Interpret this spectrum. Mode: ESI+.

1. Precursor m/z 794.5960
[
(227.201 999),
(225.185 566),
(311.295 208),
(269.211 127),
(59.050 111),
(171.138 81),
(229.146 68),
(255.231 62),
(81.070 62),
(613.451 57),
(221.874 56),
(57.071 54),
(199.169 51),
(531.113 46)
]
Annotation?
By mass alone: 171.138 C10H19O2+, 81.070 C6H9+, 59.050 C3H7O+. Formula: undetermined. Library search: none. Retention 7.4 min.

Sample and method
Species: Homo sapiens
MS platform: Q Exactive
This injection: treatment: bacteriophage therapy with antibiotics; clinical group: Staphylococcus aureus device infection; extract: methanol-water (4:1); time: day 18; method: C18 reverse phase, positive ESI, Q Exactive; material: saliva swab
Dataset: Bacteriophage
MassIVE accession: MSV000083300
